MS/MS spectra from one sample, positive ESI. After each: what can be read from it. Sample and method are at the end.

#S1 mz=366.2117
mz = 86.0600 I = 51 label = C4H8NO+
mz = 87.0441 I = 29 label = C4H7O2+
mz = 89.0597 I = 100 label = C4H9O2+
mz = 90.9769 I = 8
mz = 113.0595 I = 5 label = C6H9O2+
mz = 133.0860 I = 52
mz = 154.0862 I = 8 label = C8H12NO2+
mz = 283.1736 I = 33 label = C12H27O7+
mz = 324.2014 I = 71 label = C14H30NO7+
mz = 350.8884 I = 5
-> Best ion formula, uncertain: C14H33NNaO8+. This ion alone may not settle the call. (p = 0.90). RT = 1.8 min

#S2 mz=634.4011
mz = 70.0655 I = 22 label = C4H8N+
mz = 89.0597 I = 44 label = C4H9O2+
mz = 114.0914 I = 39 label = C6H12NO+
mz = 246.1694 I = 26 label = C12H24NO4+
mz = 308.2059 I = 18 label = C14H30NO6+
mz = 352.2316 I = 26 label = C16H34NO7+
mz = 396.2594 I = 36 label = C18H38NO8+
mz = 440.2848 I = 38 label = C20H42NO9+
mz = 484.3136 I = 25 label = C22H46NO10+
mz = 634.4011 I = 100 label = precursor
-> Best ion formula, uncertain: C28H60NO14+. (p = 0.67). RT = 1.8 min

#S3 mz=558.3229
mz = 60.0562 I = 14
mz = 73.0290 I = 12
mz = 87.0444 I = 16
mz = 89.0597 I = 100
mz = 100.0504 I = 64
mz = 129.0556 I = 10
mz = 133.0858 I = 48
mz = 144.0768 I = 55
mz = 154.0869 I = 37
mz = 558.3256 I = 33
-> Low-mass fragments fit 154.0869 C8H12NO2+, 89.0597 C4H9O2+, 87.0444 C4H7O2+, 73.0290 C3H5O2+. Commonly read as 89.0597 (polyethylene glycol unit), though other structures fit. RT = 1.9 min

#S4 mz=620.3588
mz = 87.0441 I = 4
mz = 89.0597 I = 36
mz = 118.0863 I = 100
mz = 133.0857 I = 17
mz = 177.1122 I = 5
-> Low-mass fragments fit 118.0863 C5H12NO2+, 89.0597 C4H9O2+. Commonly read as 89.0597 (polyethylene glycol unit), though other structures fit. RT = 2.0 min

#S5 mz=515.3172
mz = 87.0440 I = 6 label = C4H7O2+
mz = 89.0597 I = 100 label = C4H9O2+
mz = 133.0859 I = 74
mz = 177.1122 I = 22 label = C8H17O4+
mz = 221.1389 I = 4 label = C10H21O5+
mz = 263.1412 I = 28 label = C19H19O+
mz = 264.1419 I = 10
mz = 415.2538 I = 52 label = C18H39O10+
mz = 416.2574 I = 4
-> Best ion formula, uncertain: C22H47N2O11+. This ion alone may not settle the call. (p = 0.69). RT = 2.0 min

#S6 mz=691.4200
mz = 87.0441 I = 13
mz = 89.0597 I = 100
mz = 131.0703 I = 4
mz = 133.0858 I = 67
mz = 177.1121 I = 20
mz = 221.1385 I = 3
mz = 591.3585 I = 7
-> Low-mass fragments fit 89.0597 C4H9O2+, 87.0441 C4H7O2+. Commonly read as 89.0597 (polyethylene glycol unit), though other structures fit. RT = 2.2 min

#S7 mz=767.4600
mz = 87.0441 I = 22 label = C4H7O2+
mz = 89.0597 I = 100 label = C4H9O2+ (*CCOCCO)
mz = 131.0701 I = 5 label = C6H11O3+
mz = 133.0859 I = 54
mz = 175.0964 I = 3
mz = 177.1120 I = 12 label = C8H17O4+ (*CCOCCOCCOCCO)
mz = 447.3475 I = 4
-> Likely HO-PEG17-OH, OCCOCCOCCOCCOCCOCCOCCOCCOCCOCCOCCOCCOCCOCCOCCOCCOCCO (C34H70O18, [M+H]+). Likely class: Organooxygen compounds. (p = 0.80). RT = 2.3 min.
Chance of each structure for C34H70O18 [M+H]+: HO-PEG17-OH, OCCOCCOCCOCCOCCOCCOCCOCCOCCOCCOCCOCCOCCOCCOCCOCCOCCO (80%) | none of these (20%)

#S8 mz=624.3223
mz = 87.0441 I = 5 label = C4H7O2+
mz = 89.0597 I = 36 label = C4H9O2+
mz = 133.0859 I = 19
mz = 149.0233 I = 11 label = C8H5O3+
mz = 177.1121 I = 5 label = C8H17O4+
mz = 193.0495 I = 100 label = C10H9O4+
mz = 194.0529 I = 5
mz = 237.0752 I = 4
-> [M+NH4]+ of C28H46O14; a weak lead is O=C(OCCOCCOCCOCCOCCO)c1ccc(C(=O)OCCOCCOCCOCCOCCO)cc1 or something close to it. Likely class: Benzene and substituted derivatives. (p = 0.51). RT = 2.6 min.
Chance of each structure for C28H46O14 [M+NH4]+: O=C(OCCOCCOCCOCCOCCO)c1ccc(C(=O)OCCOCCOCCOCCOCCO)cc1 (33%) | O=C(OCCOCCOCCOCCOCCO)c1ccccc1C(=O)OCCOCCOCCOCCOCCO (in silico) (4%) | none of these (63%)

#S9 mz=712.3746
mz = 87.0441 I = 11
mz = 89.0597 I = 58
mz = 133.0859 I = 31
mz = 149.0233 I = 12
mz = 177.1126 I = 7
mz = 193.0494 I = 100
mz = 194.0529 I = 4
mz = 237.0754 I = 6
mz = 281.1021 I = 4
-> Low-mass fragments fit 89.0597 C4H9O2+, 87.0441 C4H7O2+. Commonly read as 89.0597 (polyethylene glycol unit), though other structures fit. RT = 2.7 min

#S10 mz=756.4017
mz = 87.0441 I = 6 label = C4H7O2+
mz = 89.0597 I = 37 label = C4H9O2+
mz = 133.0859 I = 19
mz = 149.0234 I = 14 label = C8H5O3+
mz = 177.1123 I = 5 label = C8H17O4+
mz = 193.0495 I = 100 label = C10H9O4+
mz = 194.0529 I = 4
mz = 237.0755 I = 4
mz = 281.1021 I = 3
mz = 325.1279 I = 3
-> Best ion formula, uncertain: C34H62NO17+. (p = 0.70). RT = 2.7 min

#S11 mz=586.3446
mz = 73.0289 I = 3
mz = 73.0653 I = 3
mz = 87.0441 I = 15 label = C4H7O2+
mz = 89.0597 I = 100 label = C4H9O2+
mz = 97.0653 I = 4
mz = 133.0859 I = 56
mz = 177.1121 I = 14 label = C8H17O4+
mz = 199.0972 I = 3
mz = 415.2551 I = 7 label = C18H39O10+
mz = 447.3490 I = 4
-> Likely formula C26H48O13 ([M+NH4]+, ion C26H52NO13+). (p = 0.77). RT = 2.7 min

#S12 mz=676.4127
mz = 73.0287 I = 6 label = C3H5O2+
mz = 87.0441 I = 21 label = C4H7O2+
mz = 89.0597 I = 100 label = C4H9O2+
mz = 99.0440 I = 6 label = C5H7O2+
mz = 113.0594 I = 13 label = C6H9O2+
mz = 133.0860 I = 42
mz = 177.1124 I = 12 label = C8H17O4+
mz = 201.1120 I = 60 label = C10H17O4+
mz = 245.1377 I = 12 label = C12H21O5+
mz = 289.1642 I = 7 label = C14H25O6+
-> Likely formula C30H58O15 ([M+NH4]+, ion C30H62NO15+). (p = 0.89). RT = 2.7 min.
Chance of each structure for C30H58O15 [M+NH4]+: O=C(O)CCCCCCC(=O)OCCOCCOCCOCCOCCOCCOCCOCCOCCOCCOCCO (in silico) (7%) | O=C(CCCCCCC(=O)OCCOCCOCCOCCOCCOCCO)OCCOCCOCCOCCOCCO (in silico) (4%) | none of these (89%)

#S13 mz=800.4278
mz = 87.0441 I = 8 label = C4H7O2+
mz = 89.0596 I = 43 label = C4H9O2+
mz = 133.0859 I = 23
mz = 149.0232 I = 13 label = C8H5O3+
mz = 177.1118 I = 6 label = C8H17O4+
mz = 193.0494 I = 100 label = C10H9O4+
mz = 194.0527 I = 4
mz = 237.0755 I = 4 label = C12H13O5+
mz = 281.1017 I = 3
mz = 325.1275 I = 4 label = C16H21O7+
-> Best ion formula, uncertain: C36H66NO18+. (p = 0.66). RT = 2.8 min

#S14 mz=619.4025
mz = 73.0286 I = 4 label = C3H5O2+
mz = 87.0440 I = 15 label = C4H7O2+
mz = 89.0597 I = 56 label = C4H9O2+
mz = 115.0753 I = 8 label = C6H11O2+
mz = 131.0697 I = 4 label = C6H11O3+
mz = 133.0859 I = 26
mz = 144.1019 I = 100 label = C7H14NO2+
mz = 177.1120 I = 4 label = C8H17O4+
mz = 447.3483 I = 4
-> Best ion formula, uncertain: C27H59N2O13+. This ion alone may not settle the call. (p = 0.63). RT = 2.8 min

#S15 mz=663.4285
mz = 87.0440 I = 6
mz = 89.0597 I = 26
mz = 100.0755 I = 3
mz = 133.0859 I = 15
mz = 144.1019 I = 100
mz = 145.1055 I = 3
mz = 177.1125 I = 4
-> Low-mass fragments fit 89.0597 C4H9O2+, 87.0440 C4H7O2+. Commonly read as 89.0597 (polyethylene glycol unit), though other structures fit. RT = 2.8 min

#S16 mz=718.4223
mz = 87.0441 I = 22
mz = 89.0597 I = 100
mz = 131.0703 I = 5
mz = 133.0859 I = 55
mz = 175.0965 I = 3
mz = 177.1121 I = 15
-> Low-mass fragments fit 89.0597 C4H9O2+, 87.0441 C4H7O2+. Commonly read as 89.0597 (polyethylene glycol unit), though other structures fit. RT = 2.8 min

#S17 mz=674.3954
mz = 73.0287 I = 4 label = C3H5O2+
mz = 87.0442 I = 17 label = C4H7O2+
mz = 89.0598 I = 100 label = C4H9O2+
mz = 97.0650 I = 7 label = C6H9O+
mz = 109.1011 I = 4 label = C8H13+
mz = 133.0860 I = 52
mz = 177.1126 I = 12 label = C8H17O4+
-> Best ion formula, uncertain: C28H61NNaO15+. This ion alone may not settle the call. (p = 0.82). RT = 2.8 min

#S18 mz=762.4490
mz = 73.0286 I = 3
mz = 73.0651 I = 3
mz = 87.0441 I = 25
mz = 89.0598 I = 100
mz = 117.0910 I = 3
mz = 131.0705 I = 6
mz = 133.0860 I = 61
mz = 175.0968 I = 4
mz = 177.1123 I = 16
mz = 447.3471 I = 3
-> Low-mass fragments fit 89.0598 C4H9O2+, 87.0441 C4H7O2+. Commonly read as 89.0598 (polyethylene glycol unit), though other structures fit. RT = 2.8 min

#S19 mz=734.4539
mz = 87.0441 I = 5 label = C4H7O2+
mz = 89.0597 I = 35 label = C4H9O2+
mz = 97.1012 I = 6 label = C7H13+
mz = 125.0962 I = 7 label = C8H13O+
mz = 133.0859 I = 21
mz = 177.1122 I = 5 label = C8H17O4+
mz = 215.1280 I = 100 label = C11H19O4+
mz = 259.1537 I = 18 label = C13H23O5+
mz = 303.1795 I = 12 label = C15H27O6+
mz = 347.2063 I = 5 label = C17H31O7+
-> Likely formula C33H64O16 ([M+NH4]+, ion C33H68NO16+). (p = 0.86). RT = 2.9 min

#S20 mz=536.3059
mz = 87.0443 I = 3
mz = 89.0598 I = 27 label = C4H9O2+
mz = 105.0335 I = 6 label = C7H5O+
mz = 133.0861 I = 12
mz = 149.0599 I = 100 label = C9H9O2+
mz = 150.0633 I = 4
mz = 177.1124 I = 3
-> [M+NH4]+ of C25H42O11; best candidate, uncertain: O=C(OCCOCCOCCOCCOCCOCCOCCOCCOCCO)c1ccccc1. (p = 0.68). RT = 2.9 min.
Chance of each structure for C25H42O11 [M+NH4]+: O=C(OCCOCCOCCOCCOCCOCCOCCOCCOCCO)c1ccccc1 (68%) | none of these (32%)

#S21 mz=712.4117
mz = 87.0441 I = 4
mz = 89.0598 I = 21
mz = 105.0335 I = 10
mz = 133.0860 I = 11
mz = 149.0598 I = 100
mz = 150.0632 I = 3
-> Ranked ion formulas (unconfirmed): C33H62NO15+, score 0.44. Low-mass fragments fit 89.0598 C4H9O2+. Commonly read as 89.0598 (polyethylene glycol unit), though other structures fit. RT = 3.0 min

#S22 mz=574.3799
mz = 89.0597 I = 23 label = C4H9O2+ (*CCOCCO)
mz = 133.0860 I = 12
mz = 143.1067 I = 100 label = C8H15O2+ (*CCOC(=O)CCCCC)
mz = 177.1120 I = 4
-> Likely CCCCCC(=O)OCCOCCOCCOCCOCCOCCOCCOCCOCCOCCO (C26H52O12, [M+NH4]+). Likely class: Fatty Acyls. (p = 0.73). RT = 3.2 min.
Chance of each structure for C26H52O12 [M+NH4]+: CCCCCC(=O)OCCOCCOCCOCCOCCOCCOCCOCCOCCOCCO (73%) | none of these (27%)

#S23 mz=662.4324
mz = 89.0598 I = 20 label = C4H9O2+ (*CCOCCO)
mz = 133.0860 I = 12
mz = 143.1067 I = 100 label = C8H15O2+ (*CCOC(=O)CCCCC)
mz = 144.1101 I = 3
mz = 177.1120 I = 3
-> Likely CCCCCC(=O)OCCOCCOCCOCCOCCOCCOCCOCCOCCOCCOCCOCCO (C30H60O14, [M+NH4]+). Likely class: Fatty Acyls. (p = 0.74). RT = 3.2 min.
Chance of each structure for C30H60O14 [M+NH4]+: CCCCCC(=O)OCCOCCOCCOCCOCCOCCOCCOCCOCCOCCOCCOCCO (74%) | none of these (26%)

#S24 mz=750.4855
mz = 87.0442 I = 4 label = C4H7O2+
mz = 89.0597 I = 31 label = C4H9O2+
mz = 133.0859 I = 24
mz = 143.1068 I = 100 label = C8H15O2+
mz = 177.1124 I = 9 label = C8H17O4+
-> Likely formula C34H68O16 ([M+NH4]+, ion C34H72NO16+). (p = 0.89). RT = 3.3 min.
Chance of each structure for C34H68O16 [M+NH4]+: CCCCCC(=O)OCCOCCOCCOCCOCCOCCOCCOCCOCCOCCOCCOCCOCCOCCO (in silico) (20%) | none of these (80%)

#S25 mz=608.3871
mz = 87.0442 I = 4 label = C4H7O2+
mz = 89.0598 I = 45 label = C4H9O2+ (*CCOCCO)
mz = 133.0648 I = 19 label = C9H9O+
mz = 133.0860 I = 26
mz = 177.0911 I = 100 label = C11H13O2+
mz = 177.1117 I = 5 label = C8H17O4+ (*CCOCCOCCOCCO)
mz = 178.0946 I = 6
-> Likely HO-PEG13-OH, OCCOCCOCCOCCOCCOCCOCCOCCOCCOCCOCCOCCOCCO (C26H54O14, [M+NH4]+). (p = 0.83). RT = 3.3 min.
Chance of each structure for C26H54O14 [M+NH4]+: HO-PEG13-OH, OCCOCCOCCOCCOCCOCCOCCOCCOCCOCCOCCOCCOCCO (83%) | none of these (17%)

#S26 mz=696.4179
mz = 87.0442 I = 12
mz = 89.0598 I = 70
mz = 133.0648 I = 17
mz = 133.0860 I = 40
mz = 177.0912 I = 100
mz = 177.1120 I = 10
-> Ranked ion formulas (unconfirmed): C33H62NO14+, score 0.21. Low-mass fragments fit 89.0598 C4H9O2+, 87.0442 C4H7O2+. Commonly read as 89.0598 (polyethylene glycol unit), though other structures fit. RT = 3.3 min

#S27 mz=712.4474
mz = 89.0598 I = 53 label = C4H9O2+
mz = 109.1013 I = 13 label = C8H13+
mz = 133.0860 I = 38
mz = 139.0753 I = 11 label = C8H11O2+
mz = 151.1481 I = 9 label = C11H19+
mz = 167.1429 I = 9 label = C11H19O+
mz = 177.1122 I = 10 label = C8H17O4+
mz = 195.1380 I = 100 label = C12H19O2+
mz = 281.1742 I = 45
mz = 325.2009 I = 20
-> Best ion formula, uncertain: C32H67NNaO14+. This ion alone may not settle the call. (p = 0.67). RT = 3.6 min

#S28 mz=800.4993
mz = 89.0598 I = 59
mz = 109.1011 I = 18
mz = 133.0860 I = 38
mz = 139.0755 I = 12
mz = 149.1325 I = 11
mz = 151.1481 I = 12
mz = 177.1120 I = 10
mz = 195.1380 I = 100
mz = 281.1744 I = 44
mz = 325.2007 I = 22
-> Low-mass fragments fit 151.1481 C11H19+, 149.1325 C11H17+, 109.1011 C8H13+, 89.0598 C4H9O2+. Commonly read as 89.0598 (polyethylene glycol unit), though other structures fit. RT = 3.6 min

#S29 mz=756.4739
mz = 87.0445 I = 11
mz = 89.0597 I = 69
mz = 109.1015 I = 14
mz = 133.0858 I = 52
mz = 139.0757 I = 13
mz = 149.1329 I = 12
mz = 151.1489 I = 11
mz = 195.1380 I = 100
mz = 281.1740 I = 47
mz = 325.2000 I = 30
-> Ranked ion formulas (unconfirmed): C36H70NO15+, score 0.12. Low-mass fragments fit 151.1489 C11H19+, 149.1329 C11H17+, 109.1015 C8H13+, 89.0597 C4H9O2+, 87.0445 C4H7O2+. Commonly read as 89.0597 (polyethylene glycol unit), though other structures fit. RT = 3.6 min

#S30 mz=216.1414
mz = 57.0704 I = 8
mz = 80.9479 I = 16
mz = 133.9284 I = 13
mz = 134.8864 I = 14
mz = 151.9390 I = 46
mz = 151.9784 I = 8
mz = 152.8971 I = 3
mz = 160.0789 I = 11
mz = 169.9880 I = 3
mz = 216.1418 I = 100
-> Best ion formula, uncertain: C11H22NOS+. This ion alone may not settle the call. RT = 4.0 min

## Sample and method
Source given for the study: environmental samples
Acquired on: Q Exactive
Preparation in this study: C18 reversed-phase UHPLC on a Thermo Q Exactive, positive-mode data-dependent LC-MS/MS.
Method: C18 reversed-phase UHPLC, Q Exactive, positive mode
Project: EMP 500 Metabolomics
Repository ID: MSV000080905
